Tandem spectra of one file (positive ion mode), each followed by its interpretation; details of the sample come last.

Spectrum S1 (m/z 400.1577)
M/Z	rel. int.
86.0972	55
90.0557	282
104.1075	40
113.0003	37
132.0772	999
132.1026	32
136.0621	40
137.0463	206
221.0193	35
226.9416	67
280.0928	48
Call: Fragments with one fitting formula: 90.0557 C3H8NO2+, 86.0972 C5H12N+. No formula scored well. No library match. RT 0.5 min.

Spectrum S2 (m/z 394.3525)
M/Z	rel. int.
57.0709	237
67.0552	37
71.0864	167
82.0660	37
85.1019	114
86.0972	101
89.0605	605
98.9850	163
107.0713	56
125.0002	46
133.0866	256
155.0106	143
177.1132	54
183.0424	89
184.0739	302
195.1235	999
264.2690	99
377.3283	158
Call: Neutral losses: NH3 to 377.3283. Fragments with one fitting formula: 133.0866 C6H13O3+, 107.0713 C4H11O3+, 89.0605 C4H9O2+, 86.0972 C5H12N+, 85.1019 C6H13+, 71.0864 C5H11+, 57.0709 C4H9+. Possible markers: 133.0866 (polyethylene glycol unit), 89.0605 (polyethylene glycol unit). No formula scored well. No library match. RT 3.2 min.

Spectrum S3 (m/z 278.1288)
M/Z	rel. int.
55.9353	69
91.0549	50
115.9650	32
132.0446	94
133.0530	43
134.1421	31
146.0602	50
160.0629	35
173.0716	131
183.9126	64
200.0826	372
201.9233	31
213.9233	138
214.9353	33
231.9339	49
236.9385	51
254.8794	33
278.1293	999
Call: [M+H]+ of C17H15N3O, probably Coelenteramine, Nc1ncc(-c2ccc(O)cc2)nc1Cc1ccccc1. This scan alone may not settle the call. RT 6.1 min.
Structure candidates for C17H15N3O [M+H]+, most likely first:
Coelenteramine, Nc1ncc(-c2ccc(O)cc2)nc1Cc1ccccc1: 81%
not listed: 19%
Peak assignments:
91.0549 = C7H7+ benzyl/tropylium
132.0446 = C8H6NO+
133.0530 = C8H7NO+•
146.0602 = C9H8NO+
173.0716 = C10H9N2O+
200.0826 = C11H10N3O+ from *Cc1nc(-c2ccc(O)cc2)cnc1N
278.1293 = C17H16N3O+ precursor

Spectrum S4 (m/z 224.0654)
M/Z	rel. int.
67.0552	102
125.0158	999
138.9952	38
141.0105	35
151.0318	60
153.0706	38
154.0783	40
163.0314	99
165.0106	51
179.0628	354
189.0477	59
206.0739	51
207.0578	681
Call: Reads as calcium adduct ion (CaC9H16N2S+). RT 0.2 min.

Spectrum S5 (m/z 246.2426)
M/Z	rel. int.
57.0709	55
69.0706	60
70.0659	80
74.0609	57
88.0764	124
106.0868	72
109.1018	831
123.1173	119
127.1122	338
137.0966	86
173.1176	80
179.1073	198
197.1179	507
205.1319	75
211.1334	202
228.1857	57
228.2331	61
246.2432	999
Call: Likely formula C14H28O2 ([M+NH4]+, ion C14H32NO2+). RT 2.6 min.
Structure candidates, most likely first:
Myristic acid, CCCCCCCCCCCCCC(=O)O as [M+NH4]+: 30%
2-[decyl(2-hydroxyethyl)amino]ethanol, CCCCCCCCCCN(CCO)CCO as [M+H]+: 8%
methyl 6,10-dimethylundecanoate, COC(=O)CCCCC(C)CCCC(C)C as [M+NH4]+: 3%
not listed: 59%
Peak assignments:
57.0709 = C4H9+
69.0706 = C5H9+
109.1018 = C8H13+
123.1173 = C9H15+
127.1122 = C8H15O+
228.2331 = C14H30NO+
246.2432 = C14H32NO2+ precursor

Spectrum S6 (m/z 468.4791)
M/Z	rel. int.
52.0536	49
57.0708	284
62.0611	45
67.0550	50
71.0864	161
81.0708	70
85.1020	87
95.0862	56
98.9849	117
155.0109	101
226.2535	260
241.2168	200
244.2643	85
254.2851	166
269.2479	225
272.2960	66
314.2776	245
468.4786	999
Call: Fragments with one fitting formula: 95.0862 C7H11+, 85.1020 C6H13+, 81.0708 C6H9+, 71.0864 C5H11+, 67.0550 C5H7+, 62.0611 C2H8NO+, 57.0708 C4H9+. No formula scored well. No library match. RT 3.5 min.

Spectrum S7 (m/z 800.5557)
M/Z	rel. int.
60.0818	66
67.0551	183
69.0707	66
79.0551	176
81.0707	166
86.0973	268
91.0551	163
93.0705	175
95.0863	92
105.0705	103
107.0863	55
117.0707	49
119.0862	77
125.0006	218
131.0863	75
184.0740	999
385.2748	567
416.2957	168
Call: Fragments with one fitting formula: 131.0863 C10H11+, 119.0862 C9H11+, 107.0863 C8H11+, 105.0705 C8H9+, 95.0863 C7H11+, 93.0705 C7H9+, 91.0551 C7H7+, 86.0973 C5H12N+, 81.0707 C6H9+, 79.0551 C6H7+, 69.0707 C5H9+, 67.0551 C5H7+, 60.0818 C3H10N+. Possible markers: 91.0551 (benzyl or tropylium). No formula scored well. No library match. RT 4.0 min.

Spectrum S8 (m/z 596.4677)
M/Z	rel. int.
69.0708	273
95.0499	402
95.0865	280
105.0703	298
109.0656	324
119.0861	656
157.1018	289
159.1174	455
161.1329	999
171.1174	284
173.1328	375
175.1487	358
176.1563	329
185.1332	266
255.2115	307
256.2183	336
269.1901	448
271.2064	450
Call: Formula candidates: C38H62NO4+ 0.77. Assuming C38H62NO4+: fragments: 271.2064 C19H27O+, 255.2115 C19H27+, 185.1332 C14H17+, 175.1487 C13H19+, 173.1328 C13H17+, 171.1174 C13H15+, 161.1329 C12H17+, 159.1174 C12H15+, 157.1018 C12H13+, 119.0861 C9H11+, 109.0656 C7H9O+, 105.0703 C8H9+, 95.0865 C7H11+, 95.0499 C6H7O+, 69.0708 C5H9+. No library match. RT 5.1 min.

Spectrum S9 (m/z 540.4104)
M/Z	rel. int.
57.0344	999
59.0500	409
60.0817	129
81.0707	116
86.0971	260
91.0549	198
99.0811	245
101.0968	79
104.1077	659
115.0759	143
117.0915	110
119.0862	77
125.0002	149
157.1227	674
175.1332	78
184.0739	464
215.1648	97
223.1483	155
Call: Formula candidates: C27H58NO9+ 0.70. Assuming C27H58NO9+: assigned ions: 215.1648 C12H23O3+, 175.1332 C9H19O3+, 157.1227 C9H17O2+, 119.0862 C9H11+, 117.0915 C6H13O2+, 115.0759 C6H11O2+, 101.0968 C6H13O+, 99.0811 C6H11O+, 91.0549 C7H7+, 81.0707 C6H9+, 59.0500 C3H7O+, 57.0344 C3H5O+. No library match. RT 3.0 min.

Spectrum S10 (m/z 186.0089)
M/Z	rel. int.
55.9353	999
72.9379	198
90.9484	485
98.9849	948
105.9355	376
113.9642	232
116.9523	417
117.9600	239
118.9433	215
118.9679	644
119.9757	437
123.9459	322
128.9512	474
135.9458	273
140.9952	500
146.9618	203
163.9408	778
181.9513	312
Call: Likely inorganic or metal-containing ion. RT 0.6 min.

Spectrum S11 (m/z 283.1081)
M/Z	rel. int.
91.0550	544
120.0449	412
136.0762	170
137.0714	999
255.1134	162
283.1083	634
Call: Tentative composition C16H15N2O3+. RT 2.3 min.
Peak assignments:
91.0550 = C7H7+
120.0449 = C7H6NO+
136.0762 = C8H10NO+
137.0714 = C7H9N2O+
255.1134 = C15H15N2O2+
283.1083 = C16H15N2O3+ precursor

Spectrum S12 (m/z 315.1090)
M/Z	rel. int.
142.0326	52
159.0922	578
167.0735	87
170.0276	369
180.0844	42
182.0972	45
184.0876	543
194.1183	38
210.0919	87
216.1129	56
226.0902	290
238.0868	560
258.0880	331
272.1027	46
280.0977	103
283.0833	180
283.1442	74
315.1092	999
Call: Formula candidates: C15H15N4O4+ 0.61. Top candidate: [M+H]+ of C15H14N4O4. Assuming C15H15N4O4+: fragments: 283.0833 C14H11N4O3+, 258.0880 C13H12N3O3+, 210.0919 C14H12NO+, 184.0876 C11H10N3+, 182.0972 C13H12N+, 159.0922 C10H11N2+. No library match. RT 2.4 min.

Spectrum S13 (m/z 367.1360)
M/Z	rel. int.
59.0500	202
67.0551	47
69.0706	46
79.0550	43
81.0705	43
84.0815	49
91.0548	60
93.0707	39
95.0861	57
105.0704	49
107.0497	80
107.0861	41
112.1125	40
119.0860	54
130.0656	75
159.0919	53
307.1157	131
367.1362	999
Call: Neutral losses: C2H4O2 to 307.1157. Fragments with one fitting formula: 130.0656 C9H8N+, 119.0860 C9H11+, 112.1125 C7H14N+, 107.0861 C8H11+, 107.0497 C7H7O+, 105.0704 C8H9+, 95.0861 C7H11+, 93.0707 C7H9+, 91.0548 C7H7+, 84.0815 C5H10N+, 81.0705 C6H9+, 79.0550 C6H7+, 69.0706 C5H9+, 67.0551 C5H7+, 59.0500 C3H7O+. Possible markers: 130.0656 (indole methylene), 91.0548 (benzyl or tropylium), 84.0815 (lysine or pipecolate immonium). Formula candidates: C14H27N2O5S2+ 0.14. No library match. RT 2.6 min.

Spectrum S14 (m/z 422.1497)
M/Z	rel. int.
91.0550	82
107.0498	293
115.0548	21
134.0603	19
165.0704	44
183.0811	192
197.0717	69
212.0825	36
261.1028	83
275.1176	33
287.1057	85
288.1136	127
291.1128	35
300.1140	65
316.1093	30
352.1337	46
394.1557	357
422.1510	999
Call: [M+H]+ of C26H19N3O3, probably dehydrocoelenterazine, O=C1C(=Cc2ccc(O)cc2)N=C2C(Cc3ccccc3)=NC(c3ccc(O)cc3)=CN12. Class: Carboxylic acids and derivatives. RT 2.8 min.
Structure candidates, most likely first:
dehydrocoelenterazine, O=C1C(=Cc2ccc(O)cc2)N=C2C(Cc3ccccc3)=NC(c3ccc(O)cc3)=CN12 as [M+H]+: 89%
C2-hydroxy-coelenterazine, O=C1[n+]2cc(-c3ccc(O)cc3)nc(Cc3ccccc3)c2NC1(O)Cc1ccc(O)cc1 as [M+H-H2O]+: 3%
not listed: 8%
Peak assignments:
91.0550 = C7H7+ benzyl/tropylium
107.0498 = C7H7O+
115.0548 = C9H7+
134.0603 = C8H8NO+
165.0704 = C13H9+
183.0811 = C13H11O+
197.0717 = C12H9N2O+
212.0825 = C12H10N3O+
261.1028 = C17H13N2O+
300.1140 = C19H14N3O+
316.1093 = C19H14N3O2+
422.1510 = C26H20N3O3+ precursor

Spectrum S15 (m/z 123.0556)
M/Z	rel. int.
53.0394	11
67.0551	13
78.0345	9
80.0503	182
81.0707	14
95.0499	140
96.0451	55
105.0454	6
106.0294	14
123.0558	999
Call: Tentatively Nicotinamide, NC(=O)c1cccnc1 or a related isomer (C6H6N2O, [M+H]+). RT 7.5 min.
Structure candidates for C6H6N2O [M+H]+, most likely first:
Nicotinamide, NC(=O)c1cccnc1: 41%
not listed: 59%
Peak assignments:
53.0394 = C4H5+
67.0551 = C5H7+
78.0345 = C5H4N+
80.0503 = C5H6N+
96.0451 = C5H6NO+
106.0294 = C6H4NO+
123.0558 = C6H7N2O+ precursor

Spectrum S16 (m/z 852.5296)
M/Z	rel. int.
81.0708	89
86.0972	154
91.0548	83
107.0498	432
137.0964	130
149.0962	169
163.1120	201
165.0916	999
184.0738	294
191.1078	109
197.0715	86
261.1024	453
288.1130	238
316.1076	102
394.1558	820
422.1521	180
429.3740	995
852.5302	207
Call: Fragments with one fitting formula: 107.0498 C7H7O+, 91.0548 C7H7+, 86.0972 C5H12N+, 81.0708 C6H9+. No formula scored well. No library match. RT 4.1 min.

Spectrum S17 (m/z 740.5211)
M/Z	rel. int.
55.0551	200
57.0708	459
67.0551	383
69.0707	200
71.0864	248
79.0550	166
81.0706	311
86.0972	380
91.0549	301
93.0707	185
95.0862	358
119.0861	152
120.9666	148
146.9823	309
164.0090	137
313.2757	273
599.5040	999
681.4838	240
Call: Tentative composition C41H75NO8P+. RT 4.4 min.
Peak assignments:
55.0551 = C4H7+
57.0708 = C4H9+
67.0551 = C5H7+
69.0707 = C5H9+
71.0864 = C5H11+
79.0550 = C6H7+
81.0706 = C6H9+
86.0972 = C5H12N+
91.0549 = C7H7+
93.0707 = C7H9+
95.0862 = C7H11+
119.0861 = C9H11+
313.2757 = C19H37O3+

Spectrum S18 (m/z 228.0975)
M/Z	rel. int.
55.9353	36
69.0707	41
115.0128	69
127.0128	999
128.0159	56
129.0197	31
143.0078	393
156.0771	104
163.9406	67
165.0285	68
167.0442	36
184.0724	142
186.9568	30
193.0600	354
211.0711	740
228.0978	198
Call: Neutral losses: NH3 to 211.0711. Fragments with one fitting formula: 156.0771 C6H10N3O2+. No formula scored well. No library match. RT 2.3 min.

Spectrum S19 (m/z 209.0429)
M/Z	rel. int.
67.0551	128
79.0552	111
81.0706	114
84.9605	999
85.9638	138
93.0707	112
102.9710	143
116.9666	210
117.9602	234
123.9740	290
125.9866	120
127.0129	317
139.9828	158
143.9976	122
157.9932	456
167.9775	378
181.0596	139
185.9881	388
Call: Fragments with one fitting formula: 81.0706 C6H9+, 79.0552 C6H7+, 67.0551 C5H7+. No formula scored well. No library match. RT 6.2 min.

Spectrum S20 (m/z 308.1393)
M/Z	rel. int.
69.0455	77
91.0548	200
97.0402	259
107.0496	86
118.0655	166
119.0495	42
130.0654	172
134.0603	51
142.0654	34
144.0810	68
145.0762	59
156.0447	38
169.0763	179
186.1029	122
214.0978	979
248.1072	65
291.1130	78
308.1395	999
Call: Likely formula C18H17N3O2 ([M+H]+, ion C18H18N3O2+). RT 2.5 min.
Peak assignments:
69.0455 = C3H5N2+
91.0548 = C7H7+
97.0402 = C4H5N2O+
107.0496 = C7H7O+
118.0655 = C8H8N+
119.0495 = C8H7O+
130.0654 = C9H8N+
134.0603 = C8H8NO+
144.0810 = C10H10N+
145.0762 = C9H9N2+
169.0763 = C11H9N2+
186.1029 = C11H12N3+
308.1395 = C18H18N3O2+ precursor

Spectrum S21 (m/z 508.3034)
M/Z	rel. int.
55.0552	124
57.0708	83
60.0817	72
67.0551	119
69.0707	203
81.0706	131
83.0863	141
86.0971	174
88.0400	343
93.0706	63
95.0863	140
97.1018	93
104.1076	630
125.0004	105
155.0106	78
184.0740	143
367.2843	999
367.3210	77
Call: The ion is C24H47NO8P+. RT 3.0 min.
Peak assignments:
55.0552 = C4H7+
57.0708 = C4H9+
60.0817 = C3H10N+
67.0551 = C5H7+
69.0707 = C5H9+
81.0706 = C6H9+
83.0863 = C6H11+
86.0971 = C5H12N+
88.0400 = C3H6NO2+
93.0706 = C7H9+
95.0863 = C7H11+
97.1018 = C7H13+
104.1076 = C5H14NO+
125.0004 = C2H6O4P+
155.0106 = C3H8O5P+
184.0740 = C5H15NO4P+

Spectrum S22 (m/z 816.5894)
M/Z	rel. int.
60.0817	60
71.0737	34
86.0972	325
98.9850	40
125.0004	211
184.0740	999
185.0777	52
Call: Tentative composition C46H84NNaO7P+. RT 3.9 min.
Peak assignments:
60.0817 = C3H10N+
86.0972 = C5H12N+

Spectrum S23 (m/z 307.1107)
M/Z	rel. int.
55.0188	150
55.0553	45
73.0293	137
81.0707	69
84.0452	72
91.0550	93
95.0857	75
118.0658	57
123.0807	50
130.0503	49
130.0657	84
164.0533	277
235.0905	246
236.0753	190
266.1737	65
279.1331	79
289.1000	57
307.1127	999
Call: Formula candidates: C15H19N2O3S+ 0.86. Top candidate: [M+H]+ of C15H18N2O3S. Assuming C15H19N2O3S+: peaks explained: 236.0753 C12H14NO2S+, 235.0905 C12H15N2OS+, 164.0533 C9H10NS+, 130.0657 C9H8N+, 130.0503 C5H8NO3+, 123.0807 C8H11O+, 118.0658 C8H8N+, 95.0857 C7H11+, 91.0550 C7H7+, 84.0452 C4H6NO+, 81.0707 C6H9+, 73.0293 C3H5O2+, 55.0553 C4H7+, 55.0188 C3H3O+. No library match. RT 2.6 min.

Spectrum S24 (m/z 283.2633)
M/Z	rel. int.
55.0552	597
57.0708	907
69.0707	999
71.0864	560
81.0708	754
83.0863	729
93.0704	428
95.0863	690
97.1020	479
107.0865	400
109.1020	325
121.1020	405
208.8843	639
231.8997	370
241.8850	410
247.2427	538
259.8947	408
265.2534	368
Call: Likely formula C18H34O2 ([M+H]+, ion C18H35O2+). Class: Fatty Acyls. RT 7.4 min.
Peak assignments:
55.0552 = C4H7+
57.0708 = C4H9+
69.0707 = C5H9+
71.0864 = C5H11+
81.0708 = C6H9+
83.0863 = C6H11+
93.0704 = C7H9+
95.0863 = C7H11+
97.1020 = C7H13+
107.0865 = C8H11+
109.1020 = C8H13+
121.1020 = C9H13+
247.2427 = C18H31+
265.2534 = C18H33O+

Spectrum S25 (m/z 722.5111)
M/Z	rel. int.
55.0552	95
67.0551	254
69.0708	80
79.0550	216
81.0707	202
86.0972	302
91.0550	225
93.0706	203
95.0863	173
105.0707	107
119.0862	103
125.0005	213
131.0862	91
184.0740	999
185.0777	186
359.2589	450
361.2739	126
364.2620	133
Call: Tentative composition C41H73NO7P+. RT 3.7 min.
Peak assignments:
55.0552 = C4H7+
67.0551 = C5H7+
69.0708 = C5H9+
79.0550 = C6H7+
81.0707 = C6H9+
86.0972 = C5H12N+
91.0550 = C7H7+
93.0706 = C7H9+
95.0863 = C7H11+
105.0707 = C8H9+
119.0862 = C9H11+
125.0005 = C2H6O4P+
131.0862 = C10H11+
184.0740 = C5H15NO4P+
359.2589 = C23H35O3+
364.2620 = C18H39NO4P+

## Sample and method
Species: Mus musculus
Mass spectrometer: Q Exactive Plus
Study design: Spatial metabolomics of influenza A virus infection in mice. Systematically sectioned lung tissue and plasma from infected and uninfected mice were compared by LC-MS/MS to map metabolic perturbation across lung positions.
Material: lung tissue
Health: healthy
Method: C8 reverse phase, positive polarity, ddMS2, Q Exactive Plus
Treatment: uninfected control
Latitude and longitude as deposited: 35.19 N, 97.44 W
Extract: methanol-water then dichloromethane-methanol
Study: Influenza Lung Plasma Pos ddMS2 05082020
